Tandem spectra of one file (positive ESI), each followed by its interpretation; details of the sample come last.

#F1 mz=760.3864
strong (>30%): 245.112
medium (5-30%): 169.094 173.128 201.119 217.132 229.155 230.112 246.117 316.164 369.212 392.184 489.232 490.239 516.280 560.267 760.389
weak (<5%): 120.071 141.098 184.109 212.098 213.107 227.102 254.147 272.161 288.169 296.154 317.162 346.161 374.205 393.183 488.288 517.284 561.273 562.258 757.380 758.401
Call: Likely formula C36H53N7O11 ([M+H]+, ion C36H54N7O11+). Likely class: Polypeptides. Confidence 0.88. It comes off at 227 s.
Fragment ions: 173.128: C8H17N2O2+; 217.132: C13H17N2O+; 229.155: C11H21N2O3+; 254.147: C12H20N3O3+; 296.154: C9H22N5O6+; 316.164: C17H22N3O3+; 760.389: C36H54N7O11+ precursor

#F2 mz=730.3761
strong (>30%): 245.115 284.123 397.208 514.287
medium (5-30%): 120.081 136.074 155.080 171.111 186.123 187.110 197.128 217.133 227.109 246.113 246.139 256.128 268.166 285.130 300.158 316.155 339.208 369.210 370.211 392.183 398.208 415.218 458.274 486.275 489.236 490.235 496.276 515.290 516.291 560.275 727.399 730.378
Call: Tentative composition C35H52N7O10+. Another ion of the same compound would help confirm this. Confidence 0.77. It comes off at 227 s.
Fragment ions: 120.081: C8H10N+; 136.074: C8H10NO+; 155.080: C7H11N2O2+; 171.111: C8H15N2O2+; 186.123: C8H16N3O2+; 187.110: C13H15O+; 197.128: C10H17N2O2+; 217.133: C13H17N2O+; 730.378: C35H52N7O10+ precursor

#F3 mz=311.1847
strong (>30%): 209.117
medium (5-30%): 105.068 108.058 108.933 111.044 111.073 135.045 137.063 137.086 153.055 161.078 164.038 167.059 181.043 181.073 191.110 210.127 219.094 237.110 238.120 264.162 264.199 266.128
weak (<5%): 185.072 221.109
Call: Tentative composition C17H27O5+. Confidence 0.58. It comes off at 367 s.
Fragment ions: 111.044: C6H7O2+; 153.055: C8H9O3+; 209.117: C12H17O3+; 237.110: C13H17O4+ (C4H10O lost)
Candidates for C17H26O5 [M+H]+, with the chance of each: COCCCOc1cc(CC(C(=O)O)C(C)C)ccc1OC: 29%; other: 71%

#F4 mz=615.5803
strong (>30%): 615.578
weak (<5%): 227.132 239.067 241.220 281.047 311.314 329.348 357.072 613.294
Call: The ion is C38H76N2NaO2+. Another ion of the same compound would help confirm this. It comes off at 396 s.

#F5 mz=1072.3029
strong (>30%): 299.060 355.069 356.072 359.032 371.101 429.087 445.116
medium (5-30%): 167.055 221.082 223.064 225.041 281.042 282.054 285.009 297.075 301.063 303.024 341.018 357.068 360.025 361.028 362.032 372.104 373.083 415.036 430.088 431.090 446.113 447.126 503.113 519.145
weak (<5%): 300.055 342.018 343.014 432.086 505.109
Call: Reads as siloxane background ion. Confidence 0.95. It comes off at 402 s.

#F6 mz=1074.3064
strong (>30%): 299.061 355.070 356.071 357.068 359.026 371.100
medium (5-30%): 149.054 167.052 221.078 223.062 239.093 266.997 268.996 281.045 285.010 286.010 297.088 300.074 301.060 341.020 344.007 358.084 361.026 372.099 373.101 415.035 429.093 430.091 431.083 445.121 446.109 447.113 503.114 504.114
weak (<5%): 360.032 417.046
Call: Reads as siloxane background ion. Confidence 0.95. It comes off at 404 s.

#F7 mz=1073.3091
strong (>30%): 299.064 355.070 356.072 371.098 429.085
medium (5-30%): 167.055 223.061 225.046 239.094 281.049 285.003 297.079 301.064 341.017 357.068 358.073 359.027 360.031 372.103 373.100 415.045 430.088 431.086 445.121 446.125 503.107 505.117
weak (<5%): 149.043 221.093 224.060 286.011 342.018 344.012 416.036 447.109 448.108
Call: Reads as siloxane background ion. Confidence 0.95. It comes off at 415 s.

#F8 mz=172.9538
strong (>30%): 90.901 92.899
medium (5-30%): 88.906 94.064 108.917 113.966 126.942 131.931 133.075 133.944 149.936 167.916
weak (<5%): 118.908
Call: Reads as inorganic or metal-containing ion. Confidence 0.80. It comes off at 430 s.

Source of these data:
Species: Staphylococcus aureus
Instrument: impact
Study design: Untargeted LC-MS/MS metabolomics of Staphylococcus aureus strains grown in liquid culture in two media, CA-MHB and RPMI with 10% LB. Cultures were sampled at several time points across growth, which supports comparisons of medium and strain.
Strain: LAC
Medium: RPMI + 10% LB
Method: positive polarity, MS2
Time: 0.5 h
Dataset: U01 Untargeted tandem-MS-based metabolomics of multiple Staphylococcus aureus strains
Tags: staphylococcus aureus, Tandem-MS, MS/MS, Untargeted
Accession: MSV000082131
